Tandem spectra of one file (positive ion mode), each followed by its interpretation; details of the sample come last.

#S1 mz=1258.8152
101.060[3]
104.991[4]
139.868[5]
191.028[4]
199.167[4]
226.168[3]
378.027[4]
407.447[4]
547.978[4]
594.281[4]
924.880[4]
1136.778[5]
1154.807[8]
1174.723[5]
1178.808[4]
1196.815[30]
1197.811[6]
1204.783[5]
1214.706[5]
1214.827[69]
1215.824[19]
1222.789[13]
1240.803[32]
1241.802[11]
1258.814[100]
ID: Mass differences fit H2O to 1240.803, CO2 to 1214.827. Observed at 6.6 min.

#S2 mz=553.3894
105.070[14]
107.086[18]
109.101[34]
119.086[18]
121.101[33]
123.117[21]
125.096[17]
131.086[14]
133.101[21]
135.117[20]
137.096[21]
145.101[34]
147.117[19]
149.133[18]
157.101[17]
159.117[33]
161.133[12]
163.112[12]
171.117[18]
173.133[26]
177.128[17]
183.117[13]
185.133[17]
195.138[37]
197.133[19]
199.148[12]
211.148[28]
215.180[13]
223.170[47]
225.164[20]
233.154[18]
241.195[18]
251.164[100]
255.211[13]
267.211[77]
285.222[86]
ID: Ion formula probably C35H53O5+. Confidence 0.79. Observed at 6.7 min.
Annotated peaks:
  105.070 C8H9+
  107.086 C8H11+
  109.101 C8H13+
  119.086 C9H11+
  121.101 C9H13+
  123.117 C9H15+
  125.096 C8H13O+
  131.086 C10H11+
  133.101 C10H13+
  135.117 C10H15+
  137.096 C9H13O+
  145.101 C11H13+
  147.117 C11H15+
  149.133 C11H17+
  157.101 C12H13+
  159.117 C12H15+
  161.133 C12H17+
  163.112 C11H15O+
  171.117 C13H15+
  173.133 C13H17+
  177.128 C12H17O+
  183.117 C14H15+
  185.133 C14H17+
  195.138 C12H19O2+
  197.133 C15H17+
  199.148 C15H19+
  211.148 C16H19+
  215.180 C16H23+
  223.170 C14H23O2+
  225.164 C17H21+
  233.154 C15H21O2+
  241.195 C18H25+
  251.164 C15H23O3+
  255.211 C19H27+
  267.211 C20H27+
  285.222 C20H29O+

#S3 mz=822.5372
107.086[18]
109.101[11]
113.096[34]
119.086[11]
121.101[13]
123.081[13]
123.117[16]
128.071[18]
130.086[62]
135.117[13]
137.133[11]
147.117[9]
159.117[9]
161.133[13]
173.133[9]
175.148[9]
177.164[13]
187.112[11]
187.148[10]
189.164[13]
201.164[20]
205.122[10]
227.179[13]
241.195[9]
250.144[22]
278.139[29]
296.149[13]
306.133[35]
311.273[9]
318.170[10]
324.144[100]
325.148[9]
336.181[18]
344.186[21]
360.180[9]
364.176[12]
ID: Ion formula probably C45H76NO12+. Confidence 0.54. Observed at 6.6 min.
Annotated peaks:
  107.086 C8H11+
  109.101 C8H13+
  113.096 C7H13O+
  119.086 C9H11+
  121.101 C9H13+
  123.081 C8H11O+
  123.117 C9H15+
  128.071 C6H10NO2+
  130.086 C6H12NO2+
  135.117 C10H15+
  137.133 C10H17+
  147.117 C11H15+
  159.117 C12H15+
  161.133 C12H17+
  173.133 C13H17+
  175.148 C13H19+
  177.164 C13H21+
  187.112 C13H15O+
  187.148 C14H19+
  189.164 C14H21+
  201.164 C15H21+
  205.122 C13H17O2+
  227.179 C17H23+
  241.195 C18H25+
  250.144 C14H20NO3+
  278.139 C15H20NO4+
  296.149 C15H22NO5+
  306.133 C16H20NO5+
  311.273 C23H35+
  318.170 C18H24NO4+
  324.144 C16H22NO6+
  336.181 C18H26NO5+
  344.186 C20H26NO4+
  360.180 C20H26NO5+
  364.176 C19H26NO6+
Structure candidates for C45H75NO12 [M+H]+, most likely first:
  Meridamycin, CCC1=CCC(C(C)=CC(C)C(C)O)OC(=O)C2CCCCN2C(=O)C(=O)C2(O)OC(CCC2C)CC(O)C(C)C(O)CC(O)CC(O)C(C)=CC(C)CC(C)C1O (0.16)
  none of these (0.84)

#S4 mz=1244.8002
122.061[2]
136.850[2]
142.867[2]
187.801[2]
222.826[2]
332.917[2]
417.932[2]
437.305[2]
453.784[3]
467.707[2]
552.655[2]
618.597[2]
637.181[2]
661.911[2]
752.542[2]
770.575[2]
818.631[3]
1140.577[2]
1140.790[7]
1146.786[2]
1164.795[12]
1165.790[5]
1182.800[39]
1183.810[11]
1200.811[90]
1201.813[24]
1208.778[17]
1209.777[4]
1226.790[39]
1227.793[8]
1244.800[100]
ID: Mass differences fit H2O to 1226.790, 2 H2O to 1208.778, CO2 to 1200.811. Observed at 6.6 min.

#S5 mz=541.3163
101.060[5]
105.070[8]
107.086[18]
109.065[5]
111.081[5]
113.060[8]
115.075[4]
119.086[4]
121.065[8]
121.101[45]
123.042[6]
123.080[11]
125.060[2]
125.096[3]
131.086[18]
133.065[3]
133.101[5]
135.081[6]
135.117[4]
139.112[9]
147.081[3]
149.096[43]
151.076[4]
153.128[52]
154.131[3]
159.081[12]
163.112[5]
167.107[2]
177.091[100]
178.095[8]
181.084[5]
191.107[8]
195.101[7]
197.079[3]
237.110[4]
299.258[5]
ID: Ion formula probably C32H45O7+. Confidence 0.86. Observed at 6.7 min.
Annotated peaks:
  101.060 C5H9O2+
  105.070 C8H9+
  107.086 C8H11+
  109.065 C7H9O+
  111.081 C7H11O+
  113.060 C6H9O2+
  121.065 C8H9O+
  121.101 C9H13+
  123.080 C8H11O+
  131.086 C10H11+
  133.101 C10H13+
  135.081 C9H11O+
  135.117 C10H15+
  139.112 C9H15O+
  149.096 C10H13O+
  151.076 C9H11O2+
  153.128 C10H17O+
  159.081 C11H11O+
  163.112 C11H15O+
  177.091 C11H13O2+
  191.107 C12H15O2+
  195.101 C11H15O3+
  299.258 C18H35O3+

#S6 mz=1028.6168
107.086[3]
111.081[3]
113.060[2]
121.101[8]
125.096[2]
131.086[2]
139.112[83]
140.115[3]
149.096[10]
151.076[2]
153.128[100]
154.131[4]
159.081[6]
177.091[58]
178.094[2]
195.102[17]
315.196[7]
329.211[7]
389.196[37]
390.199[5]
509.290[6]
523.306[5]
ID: Tentatively Efomycin G, CCC1C(C)OC(O)(C(C)C(O)C(C)C2OC(=O)C=CC=CC(C)C(C(C)C(O)C(C)C3(O)CC(OC4CC(O)C(O)C(C)O4)C(C)C(C)O3)OC(=O)C=CC=CC2C)CC1OC1CC(O)C(O)C(C)O1 or a related isomer (C53H86O18, [M+NH4]+). Likely class: Macrolides and analogues. Confidence 0.52. Observed at 6.7 min.
Annotated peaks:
  121.101 C9H13+
  139.112 C9H15O+
  149.096 C10H13O+
  153.128 C10H17O+
  159.081 C11H11O+
  177.091 C11H13O2+
  195.102 C11H15O3+
  315.196 C20H27O3+
  329.211 C21H29O3+
  389.196 C22H29O6+
  509.290 C31H41O6+
Structure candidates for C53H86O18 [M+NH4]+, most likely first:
  Efomycin G, CCC1C(C)OC(O)(C(C)C(O)C(C)C2OC(=O)C=CC=CC(C)C(C(C)C(O)C(C)C3(O)CC(OC4CC(O)C(O)C(C)O4)C(C)C(C)O3)OC(=O)C=CC=CC2C)CC1OC1CC(O)C(O)C(C)O1 (0.26)
  CCC1C(C)OC(O)(C(C)C(O)C(C)C2OC(=O)C=CC=CC(C)C(C(C)C(O)C(C)C3(O)CC(OC4CC(O)C(O)C(C)O4)C(CC)C(C)O3)OC(=O)C=CC=CC2C)CC1OC1CC(O)C(O)CO1 (0.05)
  none of these (0.69)

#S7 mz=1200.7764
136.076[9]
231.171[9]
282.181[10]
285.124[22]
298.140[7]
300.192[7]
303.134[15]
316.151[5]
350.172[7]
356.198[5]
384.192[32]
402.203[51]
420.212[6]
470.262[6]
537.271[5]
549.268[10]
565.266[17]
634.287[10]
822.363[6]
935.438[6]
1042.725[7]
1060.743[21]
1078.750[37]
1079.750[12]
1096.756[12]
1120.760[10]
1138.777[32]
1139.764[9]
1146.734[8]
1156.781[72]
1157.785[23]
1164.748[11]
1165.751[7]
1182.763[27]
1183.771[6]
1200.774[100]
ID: Mass differences fit H2O to 1182.763. Observed at 6.6 min.

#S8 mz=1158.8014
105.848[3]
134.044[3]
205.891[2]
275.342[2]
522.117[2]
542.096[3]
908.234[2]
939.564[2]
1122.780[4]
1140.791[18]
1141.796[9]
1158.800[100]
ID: Mass differences fit H2O to 1140.791, 2 H2O to 1122.780. Observed at 6.6 min.

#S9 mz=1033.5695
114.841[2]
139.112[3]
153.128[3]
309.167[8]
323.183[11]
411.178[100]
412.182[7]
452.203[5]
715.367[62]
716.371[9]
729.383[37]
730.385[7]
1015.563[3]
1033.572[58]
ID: Tentatively Efomycin G, CCC1C(C)OC(O)(C(C)C(O)C(C)C2OC(=O)C=CC=CC(C)C(C(C)C(O)C(C)C3(O)CC(OC4CC(O)C(O)C(C)O4)C(C)C(C)O3)OC(=O)C=CC=CC2C)CC1OC1CC(O)C(O)C(C)O1 or a related isomer (C53H86O18, [M+Na]+). Confidence 0.52. Observed at 6.7 min.
Annotated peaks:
  309.167 C15H26NaO5+
  323.183 C16H28NaO5+
  1033.572 C53H86NaO18+ (precursor)
Structure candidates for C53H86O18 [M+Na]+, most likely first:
  Efomycin G, CCC1C(C)OC(O)(C(C)C(O)C(C)C2OC(=O)C=CC=CC(C)C(C(C)C(O)C(C)C3(O)CC(OC4CC(O)C(O)C(C)O4)C(C)C(C)O3)OC(=O)C=CC=CC2C)CC1OC1CC(O)C(O)C(C)O1 (0.18)
  CCC1C(C)OC(O)(C(C)C(O)C(C)C2OC(=O)C=CC=CC(C)C(C(C)C(O)C(C)C3(O)CC(OC4CC(O)C(O)C(C)O4)C(CC)C(C)O3)OC(=O)C=CC=CC2C)CC1OC1CC(O)C(O)CO1 (0.06)
  none of these (0.76)

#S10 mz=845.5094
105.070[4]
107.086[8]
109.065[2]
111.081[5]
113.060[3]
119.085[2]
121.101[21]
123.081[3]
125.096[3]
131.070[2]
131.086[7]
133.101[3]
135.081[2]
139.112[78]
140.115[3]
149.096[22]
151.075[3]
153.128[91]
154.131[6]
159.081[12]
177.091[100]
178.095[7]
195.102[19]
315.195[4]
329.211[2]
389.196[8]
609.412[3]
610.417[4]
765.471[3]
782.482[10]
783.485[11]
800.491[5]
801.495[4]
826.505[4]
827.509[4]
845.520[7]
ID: Ion formula probably C47H73O13+. Confidence 0.76. Observed at 6.7 min.
Annotated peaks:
  107.086 C8H11+
  111.081 C7H11O+
  121.101 C9H13+
  131.086 C10H11+
  139.112 C9H15O+
  149.096 C10H13O+
  153.128 C10H17O+
  159.081 C11H11O+
  177.091 C11H13O2+
  195.102 C11H15O3+
  315.195 C20H27O3+
  389.196 C22H29O6+
  782.482 C42H70O13+•

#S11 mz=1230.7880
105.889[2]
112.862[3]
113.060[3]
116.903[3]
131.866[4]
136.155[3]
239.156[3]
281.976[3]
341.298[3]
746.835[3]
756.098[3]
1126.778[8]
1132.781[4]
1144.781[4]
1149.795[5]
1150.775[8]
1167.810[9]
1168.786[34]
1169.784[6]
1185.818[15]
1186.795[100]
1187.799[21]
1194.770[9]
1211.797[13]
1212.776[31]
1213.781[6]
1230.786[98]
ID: Tentatively Malolactomycin A, CN=C(NC)NCCCCCC=C(C)CC(C)C1OC(=O)C(C)C(O)C(C)=CCC(O)C(C)C(O)CC(O)C(C)C(O)CCC(C)C(O)CC2(O)OC(CC(OC(=O)CC(=O)O)CC(O)CC(O)CC(O)C(C)C(O)C=CC=CC1C)CC(O)C2O or a related isomer (C63H111N3O20, [M+H]+). Confidence 0.50. Observed at 6.6 min.
Annotated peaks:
  1132.781 C59H110N3O17+ loss of C4H2O3
  1144.781 C60H110N3O17+ loss of C3H2O3
  1150.775 C62H108N3O16+ loss of CH4O4
  1168.786 C62H110N3O17+ loss of CH2O3
  1186.795 C62H112N3O18+ loss of CO2
  1194.770 C63H108N3O18+ loss of 2 H2O
  1212.776 C63H110N3O19+ loss of H2O
  1230.786 C63H112N3O20+ (precursor)
Structure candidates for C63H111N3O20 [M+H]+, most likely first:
  Malolactomycin A, CN=C(NC)NCCCCCC=C(C)CC(C)C1OC(=O)C(C)C(O)C(C)=CCC(O)C(C)C(O)CC(O)C(C)C(O)CCC(C)C(O)CC2(O)OC(CC(OC(=O)CC(=O)O)CC(O)CC(O)CC(O)C(C)C(O)C=CC=CC1C)CC(O)C2O (0.28)
  Malolactomycin B, CN=C(NC)NCCCCCC=C(C)CC(C)C1OC(=O)C(C)C(O)C(C)=CCC(O)C(C)C(O)CC(O)C(C)C(O)CCC(C)C(O)CC2(O)OC(CC(O)CC(OC(=O)CC(=O)O)CC(O)CC(O)C(C)C(O)C=CC=CC1C)CC(O)C2O (0.11)
  CN=C(NC)NCCCCC=C(C)CC(C)C1OC(=O)C(C)C(O)C(C)=CCC(O)C(C)C(O)CC(O)C(C)C(O)CCCC(C)C(O)CC2(O)OC(CC(OC(=O)CC(=O)O)CC(O)CC(O)CC(O)C(C)C(O)C=CC=CC1C)CC(O)C2O (0.06)
  Antibiotic RK 634, CN=C(NC)NCCCCCC=C(C)CC(C)C1OC(=O)C(C)C(O)C(C)=CCC(O)C(C)C(O)CC(O)C(C)C(O)CCC(C)C(O)CC2OC(CC(OC(=O)CC(=O)O)CC(O)CC(O)C(O)C(C)C(O)C(O)C=CC=CC1C)CC(O)C2O (0.03)
  none of these (0.52)

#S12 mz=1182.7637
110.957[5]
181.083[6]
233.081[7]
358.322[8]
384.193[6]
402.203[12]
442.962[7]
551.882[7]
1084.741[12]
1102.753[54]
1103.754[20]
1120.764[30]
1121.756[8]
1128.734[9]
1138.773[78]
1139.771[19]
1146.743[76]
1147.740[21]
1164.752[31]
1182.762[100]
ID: Mass differences fit H2O to 1164.752, 2 H2O to 1146.743, CO2 to 1138.773, 3 H2O to 1128.734. Observed at 6.6 min.

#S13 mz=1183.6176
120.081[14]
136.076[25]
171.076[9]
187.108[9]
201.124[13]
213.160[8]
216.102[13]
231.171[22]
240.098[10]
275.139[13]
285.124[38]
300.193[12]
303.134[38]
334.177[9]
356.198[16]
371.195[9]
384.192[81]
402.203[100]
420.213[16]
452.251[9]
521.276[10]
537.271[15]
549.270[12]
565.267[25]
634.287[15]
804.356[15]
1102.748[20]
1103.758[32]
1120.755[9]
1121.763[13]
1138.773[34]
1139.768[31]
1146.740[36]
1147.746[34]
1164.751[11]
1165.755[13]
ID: Low-mass fragments fit 171.076 C7H11N2O3+, 136.076 C8H10NO+, 120.081 C8H10N+. Often a marker: 136.076 (tyrosine immonium); isomers are possible. Observed at 6.6 min.

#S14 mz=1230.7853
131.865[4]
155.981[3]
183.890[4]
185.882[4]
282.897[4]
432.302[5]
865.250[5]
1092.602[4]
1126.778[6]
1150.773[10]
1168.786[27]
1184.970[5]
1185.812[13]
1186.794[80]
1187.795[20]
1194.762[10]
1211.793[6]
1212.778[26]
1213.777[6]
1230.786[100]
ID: Tentatively Malolactomycin A, CN=C(NC)NCCCCCC=C(C)CC(C)C1OC(=O)C(C)C(O)C(C)=CCC(O)C(C)C(O)CC(O)C(C)C(O)CCC(C)C(O)CC2(O)OC(CC(OC(=O)CC(=O)O)CC(O)CC(O)CC(O)C(C)C(O)C=CC=CC1C)CC(O)C2O or a related isomer (C63H111N3O20, [M+H]+). Confidence 0.50. Observed at 6.7 min.
Annotated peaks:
  432.302 C28H38N3O+
  1150.773 C62H108N3O16+ loss of CH4O4
  1168.786 C62H110N3O17+ loss of CH2O3
  1186.794 C62H112N3O18+ loss of CO2
  1194.762 C63H108N3O18+ loss of 2 H2O
  1212.778 C63H110N3O19+ loss of H2O
  1230.786 C63H112N3O20+ (precursor)
Structure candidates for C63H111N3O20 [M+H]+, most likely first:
  Malolactomycin A, CN=C(NC)NCCCCCC=C(C)CC(C)C1OC(=O)C(C)C(O)C(C)=CCC(O)C(C)C(O)CC(O)C(C)C(O)CCC(C)C(O)CC2(O)OC(CC(OC(=O)CC(=O)O)CC(O)CC(O)CC(O)C(C)C(O)C=CC=CC1C)CC(O)C2O (0.28)
  Malolactomycin B, CN=C(NC)NCCCCCC=C(C)CC(C)C1OC(=O)C(C)C(O)C(C)=CCC(O)C(C)C(O)CC(O)C(C)C(O)CCC(C)C(O)CC2(O)OC(CC(O)CC(OC(=O)CC(=O)O)CC(O)CC(O)C(C)C(O)C=CC=CC1C)CC(O)C2O (0.11)
  CN=C(NC)NCCCCC=C(C)CC(C)C1OC(=O)C(C)C(O)C(C)=CCC(O)C(C)C(O)CC(O)C(C)C(O)CCCC(C)C(O)CC2(O)OC(CC(OC(=O)CC(=O)O)CC(O)CC(O)CC(O)C(C)C(O)C=CC=CC1C)CC(O)C2O (0.06)
  Antibiotic RK 634, CN=C(NC)NCCCCCC=C(C)CC(C)C1OC(=O)C(C)C(O)C(C)=CCC(O)C(C)C(O)CC(O)C(C)C(O)CCC(C)C(O)CC2OC(CC(OC(=O)CC(=O)O)CC(O)CC(O)C(O)C(C)C(O)C(O)C=CC=CC1C)CC(O)C2O (0.03)
  none of these (0.52)

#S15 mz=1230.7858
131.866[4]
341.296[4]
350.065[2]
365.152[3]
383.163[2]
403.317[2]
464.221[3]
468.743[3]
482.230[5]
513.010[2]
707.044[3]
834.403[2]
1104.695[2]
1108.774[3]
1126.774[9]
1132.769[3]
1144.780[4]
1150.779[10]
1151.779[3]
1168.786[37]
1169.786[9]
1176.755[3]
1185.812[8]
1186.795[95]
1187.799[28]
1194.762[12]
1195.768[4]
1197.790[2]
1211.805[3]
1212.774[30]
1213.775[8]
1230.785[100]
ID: Tentatively Malolactomycin A, CN=C(NC)NCCCCCC=C(C)CC(C)C1OC(=O)C(C)C(O)C(C)=CCC(O)C(C)C(O)CC(O)C(C)C(O)CCC(C)C(O)CC2(O)OC(CC(OC(=O)CC(=O)O)CC(O)CC(O)CC(O)C(C)C(O)C=CC=CC1C)CC(O)C2O or a related isomer (C63H111N3O20, [M+H]+). Confidence 0.51. Observed at 6.6 min.
Annotated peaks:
  341.296 C23H37N2+
  482.230 C26H32N3O6+
  1126.774 C60H108N3O16+
  1168.786 C62H110N3O17+ loss of CH2O3
  1186.795 C62H112N3O18+ loss of CO2
  1194.762 C63H108N3O18+ loss of 2 H2O
  1212.774 C63H110N3O19+ loss of H2O
  1230.785 C63H112N3O20+ (precursor)
Structure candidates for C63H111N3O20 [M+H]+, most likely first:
  Malolactomycin A, CN=C(NC)NCCCCCC=C(C)CC(C)C1OC(=O)C(C)C(O)C(C)=CCC(O)C(C)C(O)CC(O)C(C)C(O)CCC(C)C(O)CC2(O)OC(CC(OC(=O)CC(=O)O)CC(O)CC(O)CC(O)C(C)C(O)C=CC=CC1C)CC(O)C2O (0.28)
  Malolactomycin B, CN=C(NC)NCCCCCC=C(C)CC(C)C1OC(=O)C(C)C(O)C(C)=CCC(O)C(C)C(O)CC(O)C(C)C(O)CCC(C)C(O)CC2(O)OC(CC(O)CC(OC(=O)CC(=O)O)CC(O)CC(O)C(C)C(O)C=CC=CC1C)CC(O)C2O (0.11)
  CN=C(NC)NCCCCC=C(C)CC(C)C1OC(=O)C(C)C(O)C(C)=CCC(O)C(C)C(O)CC(O)C(C)C(O)CCCC(C)C(O)CC2(O)OC(CC(OC(=O)CC(=O)O)CC(O)CC(O)CC(O)C(C)C(O)C=CC=CC1C)CC(O)C2O (0.06)
  Antibiotic RK 634, CN=C(NC)NCCCCCC=C(C)CC(C)C1OC(=O)C(C)C(O)C(C)=CCC(O)C(C)C(O)CC(O)C(C)C(O)CCC(C)C(O)CC2OC(CC(OC(=O)CC(=O)O)CC(O)CC(O)C(O)C(C)C(O)C(O)C=CC=CC1C)CC(O)C2O (0.03)
  none of these (0.52)

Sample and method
Source: Streptomyces sp.
Mass spectrometer: Q Exactive
Study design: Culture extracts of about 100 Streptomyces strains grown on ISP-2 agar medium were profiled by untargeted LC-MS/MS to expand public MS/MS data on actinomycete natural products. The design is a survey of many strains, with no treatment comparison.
Material: culture extract
Extract: methanol
Method: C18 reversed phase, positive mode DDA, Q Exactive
Medium: ISP-2 agar
Time: 14 days
Study: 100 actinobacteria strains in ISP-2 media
